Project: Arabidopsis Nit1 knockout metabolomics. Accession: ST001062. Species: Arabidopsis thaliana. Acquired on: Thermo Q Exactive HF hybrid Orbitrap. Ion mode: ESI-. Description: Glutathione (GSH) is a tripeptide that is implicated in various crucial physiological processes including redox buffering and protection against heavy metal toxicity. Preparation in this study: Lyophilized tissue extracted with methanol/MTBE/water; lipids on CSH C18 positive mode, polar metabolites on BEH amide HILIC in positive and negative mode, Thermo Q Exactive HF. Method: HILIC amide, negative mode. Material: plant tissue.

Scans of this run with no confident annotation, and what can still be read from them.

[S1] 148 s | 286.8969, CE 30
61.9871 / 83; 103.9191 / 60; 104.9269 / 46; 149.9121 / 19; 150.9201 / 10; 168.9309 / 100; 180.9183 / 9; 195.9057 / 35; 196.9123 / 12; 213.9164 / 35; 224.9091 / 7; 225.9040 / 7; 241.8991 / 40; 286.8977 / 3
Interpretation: Likely inorganic or metal-containing ion.

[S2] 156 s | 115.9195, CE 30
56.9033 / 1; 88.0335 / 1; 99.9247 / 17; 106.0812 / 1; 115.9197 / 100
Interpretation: Likely inorganic or metal-containing ion.

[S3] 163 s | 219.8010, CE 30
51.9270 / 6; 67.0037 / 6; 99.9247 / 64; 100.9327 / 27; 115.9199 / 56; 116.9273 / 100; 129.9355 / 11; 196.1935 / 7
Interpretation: Likely inorganic or metal-containing ion.

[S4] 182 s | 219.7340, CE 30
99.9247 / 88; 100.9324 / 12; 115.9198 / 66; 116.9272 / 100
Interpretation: Likely inorganic or metal-containing ion.

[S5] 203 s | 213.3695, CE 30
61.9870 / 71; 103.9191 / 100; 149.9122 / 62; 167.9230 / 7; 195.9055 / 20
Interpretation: Likely inorganic or metal-containing ion.

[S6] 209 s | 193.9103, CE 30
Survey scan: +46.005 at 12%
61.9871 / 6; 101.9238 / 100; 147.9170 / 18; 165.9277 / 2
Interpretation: Likely inorganic or metal-containing ion.

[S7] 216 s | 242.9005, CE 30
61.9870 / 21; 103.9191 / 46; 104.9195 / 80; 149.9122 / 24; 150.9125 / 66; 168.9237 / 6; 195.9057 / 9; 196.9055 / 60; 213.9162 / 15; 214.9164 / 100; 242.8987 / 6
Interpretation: Likely inorganic or metal-containing ion.

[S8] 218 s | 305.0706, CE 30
59.0126 / 3; 68.9969 / 3; 71.0126 / 6 (C3H3O2-); 87.0076 / 3; 96.9920 / 10 (C4HO3-); 115.0026 / 30 (C4H3O4- (C8H14O3S lost)); 147.0477 / 3; 175.0241 / 100 (C6H7O6- (C6H10OS lost)); 305.0704 / 22 (precursor)
Interpretation: C12H17O7S-; most likely C12H18O7S as [M-H]-. No structure assigned. This scan alone may not settle the call.
Ranked candidates for C12H18O7S [M-H]-: Sulfo jasmonate, O=C(O)CC1CCC(=O)C1CC=CCCOS(=O)(=O)O 7%; CC(C=CCC1C(=O)CCC1CC(=O)O)OS(=O)(=O)O 4%; something else 89%

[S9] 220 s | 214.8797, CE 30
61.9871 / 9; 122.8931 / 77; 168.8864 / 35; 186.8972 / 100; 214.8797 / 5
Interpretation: Likely inorganic or metal-containing ion.

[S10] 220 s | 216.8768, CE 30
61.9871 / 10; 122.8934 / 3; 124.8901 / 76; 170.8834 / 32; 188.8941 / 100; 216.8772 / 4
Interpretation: Likely inorganic or metal-containing ion.

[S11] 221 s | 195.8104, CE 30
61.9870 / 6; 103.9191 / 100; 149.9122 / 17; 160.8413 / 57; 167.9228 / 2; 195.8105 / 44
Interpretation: Likely inorganic or metal-containing ion. This scan alone may not settle the call.

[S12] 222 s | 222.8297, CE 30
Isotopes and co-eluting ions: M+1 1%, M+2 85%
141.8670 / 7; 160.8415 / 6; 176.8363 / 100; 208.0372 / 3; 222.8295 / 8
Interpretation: Likely inorganic or metal-containing ion.

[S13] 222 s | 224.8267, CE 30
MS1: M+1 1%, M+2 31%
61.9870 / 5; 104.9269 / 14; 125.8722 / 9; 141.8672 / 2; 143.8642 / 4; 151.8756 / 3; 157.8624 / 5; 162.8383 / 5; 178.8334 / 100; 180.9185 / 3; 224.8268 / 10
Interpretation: Likely inorganic or metal-containing ion.

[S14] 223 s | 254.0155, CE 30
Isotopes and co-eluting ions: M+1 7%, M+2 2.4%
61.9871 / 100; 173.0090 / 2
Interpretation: Formula candidates: C7H12NO5S2-, score 0.51.

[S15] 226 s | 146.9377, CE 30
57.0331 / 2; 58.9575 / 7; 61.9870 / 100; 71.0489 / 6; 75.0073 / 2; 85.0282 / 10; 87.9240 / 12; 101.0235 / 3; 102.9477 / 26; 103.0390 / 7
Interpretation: Likely inorganic or metal-containing ion. The spectrum may be mixed.

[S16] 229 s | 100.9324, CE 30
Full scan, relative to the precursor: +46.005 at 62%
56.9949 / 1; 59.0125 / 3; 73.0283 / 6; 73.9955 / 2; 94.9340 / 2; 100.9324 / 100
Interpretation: Unknown.
